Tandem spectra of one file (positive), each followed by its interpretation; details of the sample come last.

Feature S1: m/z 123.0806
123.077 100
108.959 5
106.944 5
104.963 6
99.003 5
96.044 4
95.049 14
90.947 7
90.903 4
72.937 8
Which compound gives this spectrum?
Neutral losses: C2H4 to 95.049. No formula scored well. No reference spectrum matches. It comes off at 4.7 min.

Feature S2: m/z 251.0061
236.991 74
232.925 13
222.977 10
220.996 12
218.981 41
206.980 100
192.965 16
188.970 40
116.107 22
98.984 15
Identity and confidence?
Likely inorganic or metal-containing ion. It comes off at 4.7 min.

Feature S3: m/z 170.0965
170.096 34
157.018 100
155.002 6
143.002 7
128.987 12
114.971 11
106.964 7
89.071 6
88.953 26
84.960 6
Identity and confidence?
Ion formula probably C12H12N+. Much of the strong signal is not assigned to this ion. It comes off at 4.7 min.

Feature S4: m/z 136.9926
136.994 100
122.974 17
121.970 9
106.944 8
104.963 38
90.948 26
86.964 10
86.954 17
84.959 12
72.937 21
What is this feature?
Likely inorganic or metal-containing ion. It comes off at 4.7 min.

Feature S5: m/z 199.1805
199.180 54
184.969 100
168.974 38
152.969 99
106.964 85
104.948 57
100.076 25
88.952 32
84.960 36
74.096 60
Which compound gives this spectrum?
Likely inorganic or metal-containing ion. It comes off at 4.7 min.

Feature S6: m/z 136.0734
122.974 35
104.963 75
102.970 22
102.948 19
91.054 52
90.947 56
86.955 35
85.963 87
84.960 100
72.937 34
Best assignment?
Likely inorganic or metal-containing ion. It comes off at 4.7 min.

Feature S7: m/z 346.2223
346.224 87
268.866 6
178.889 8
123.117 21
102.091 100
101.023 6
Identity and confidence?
Likely formula C17H31NO6 ([M+H]+, ion C17H32NO6+). It comes off at 4.7 min.
Peak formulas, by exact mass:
346.224 C17H32NO6+ (precursor)
123.117 C9H15+
102.091 C5H12NO+
101.023 C4H5O3+
Ranked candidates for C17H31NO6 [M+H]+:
CC1(C)CC(O)(C(CC(=O)O)C(=O)O)C(C)(C)C(C)(C)N1CCO, p=9%
CC1(C)CC(C)(O)C(C)(OC(=O)CCC(=O)O)C(C)(C)N1CCO, p=3%
CC1(C)C(OC(=O)CCC(=O)O)C(O)C(C)(C)C(C)(C)N1CCO, p=3%
other, p=85%

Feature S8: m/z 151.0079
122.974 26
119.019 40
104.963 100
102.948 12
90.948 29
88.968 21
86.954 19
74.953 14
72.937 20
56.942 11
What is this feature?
Likely inorganic or metal-containing ion. It comes off at 4.7 min.

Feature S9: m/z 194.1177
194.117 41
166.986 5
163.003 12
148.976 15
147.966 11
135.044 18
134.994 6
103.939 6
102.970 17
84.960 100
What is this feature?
Ion formula probably C11H16NO2+. The call may need more than this one scan. Much of the strong signal is not assigned to this ion. It comes off at 4.7 min.

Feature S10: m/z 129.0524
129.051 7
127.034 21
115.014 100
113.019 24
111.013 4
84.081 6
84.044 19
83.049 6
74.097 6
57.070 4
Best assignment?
Reads as magnesium adduct ion (MgC6H10Na+). It comes off at 4.7 min.

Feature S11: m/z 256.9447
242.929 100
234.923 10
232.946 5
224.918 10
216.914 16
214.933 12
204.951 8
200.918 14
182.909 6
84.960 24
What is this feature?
Likely inorganic or metal-containing ion. It comes off at 4.7 min.

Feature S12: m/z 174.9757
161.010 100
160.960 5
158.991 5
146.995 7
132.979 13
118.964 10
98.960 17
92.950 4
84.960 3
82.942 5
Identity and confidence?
Likely inorganic or metal-containing ion. It comes off at 4.7 min.

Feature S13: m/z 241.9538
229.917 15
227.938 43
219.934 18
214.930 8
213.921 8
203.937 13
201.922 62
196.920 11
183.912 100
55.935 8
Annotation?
Likely inorganic or metal-containing ion. It comes off at 4.7 min.

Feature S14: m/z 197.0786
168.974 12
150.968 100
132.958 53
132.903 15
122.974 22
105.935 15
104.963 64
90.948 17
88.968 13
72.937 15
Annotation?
Likely inorganic or metal-containing ion. It comes off at 4.7 min.

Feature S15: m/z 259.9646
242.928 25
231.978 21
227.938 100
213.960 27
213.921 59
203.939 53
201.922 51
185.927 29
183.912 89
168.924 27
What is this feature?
Likely inorganic or metal-containing ion. It comes off at 4.7 min.

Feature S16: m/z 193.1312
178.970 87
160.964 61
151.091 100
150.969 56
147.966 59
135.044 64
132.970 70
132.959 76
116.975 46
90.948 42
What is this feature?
Likely inorganic or metal-containing ion. This scan alone may not settle the call. It comes off at 4.7 min.

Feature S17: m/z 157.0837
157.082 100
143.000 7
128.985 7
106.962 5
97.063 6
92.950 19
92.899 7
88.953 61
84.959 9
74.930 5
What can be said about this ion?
Likely inorganic or metal-containing ion. This scan alone may not settle the call. It comes off at 4.7 min.

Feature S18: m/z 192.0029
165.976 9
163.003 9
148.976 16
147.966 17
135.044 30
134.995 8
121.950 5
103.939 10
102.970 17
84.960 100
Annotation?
Likely inorganic or metal-containing ion. It comes off at 4.7 min.

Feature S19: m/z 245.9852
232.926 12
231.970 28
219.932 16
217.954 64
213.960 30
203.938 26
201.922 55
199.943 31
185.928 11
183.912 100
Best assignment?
Likely inorganic or metal-containing ion. It comes off at 4.7 min.

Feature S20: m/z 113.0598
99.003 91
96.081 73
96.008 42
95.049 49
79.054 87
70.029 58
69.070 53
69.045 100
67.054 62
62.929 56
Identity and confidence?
Likely formula C6H8O2 ([M+H]+, ion C6H9O2+). It comes off at 4.7 min.

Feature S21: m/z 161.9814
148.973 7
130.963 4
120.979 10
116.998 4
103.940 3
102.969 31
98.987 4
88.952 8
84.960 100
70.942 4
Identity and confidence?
Likely inorganic or metal-containing ion. It comes off at 4.7 min.

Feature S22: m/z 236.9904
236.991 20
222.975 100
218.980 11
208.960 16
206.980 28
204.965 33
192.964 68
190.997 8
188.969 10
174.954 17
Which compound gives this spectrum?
Likely inorganic or metal-containing ion. It comes off at 4.8 min.

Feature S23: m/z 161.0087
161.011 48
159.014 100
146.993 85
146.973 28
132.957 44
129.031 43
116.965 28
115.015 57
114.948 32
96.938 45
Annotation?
No formula scored well. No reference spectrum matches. It comes off at 4.8 min.

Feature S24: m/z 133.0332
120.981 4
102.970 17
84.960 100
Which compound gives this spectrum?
Likely inorganic or metal-containing ion. It comes off at 4.8 min.

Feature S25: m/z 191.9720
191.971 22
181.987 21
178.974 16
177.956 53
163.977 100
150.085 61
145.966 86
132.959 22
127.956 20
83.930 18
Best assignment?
Likely inorganic or metal-containing ion. It comes off at 4.8 min.

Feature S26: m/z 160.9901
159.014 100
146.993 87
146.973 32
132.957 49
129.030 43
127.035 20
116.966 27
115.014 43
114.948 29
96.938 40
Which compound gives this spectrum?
Neutral losses: C2H6O to 114.948. No formula scored well. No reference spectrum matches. It comes off at 4.8 min.

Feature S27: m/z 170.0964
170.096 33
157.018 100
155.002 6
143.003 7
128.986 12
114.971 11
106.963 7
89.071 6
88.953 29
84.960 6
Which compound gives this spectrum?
Ion formula probably C12H12N+. Much of the strong signal is not assigned to this ion. It comes off at 4.8 min.

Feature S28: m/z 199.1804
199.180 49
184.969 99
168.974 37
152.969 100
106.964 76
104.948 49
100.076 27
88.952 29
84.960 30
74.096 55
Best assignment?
Likely inorganic or metal-containing ion. It comes off at 4.8 min.

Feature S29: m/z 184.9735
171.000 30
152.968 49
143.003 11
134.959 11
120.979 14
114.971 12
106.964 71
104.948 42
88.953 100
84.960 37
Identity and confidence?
Likely inorganic or metal-containing ion. It comes off at 4.8 min.

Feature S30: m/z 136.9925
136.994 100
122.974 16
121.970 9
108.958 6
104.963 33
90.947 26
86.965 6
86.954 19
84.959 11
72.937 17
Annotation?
Likely inorganic or metal-containing ion. It comes off at 4.8 min.

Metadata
Source: Mus musculus
MS platform: Q Exactive HF
Material: pancreatic islets
Data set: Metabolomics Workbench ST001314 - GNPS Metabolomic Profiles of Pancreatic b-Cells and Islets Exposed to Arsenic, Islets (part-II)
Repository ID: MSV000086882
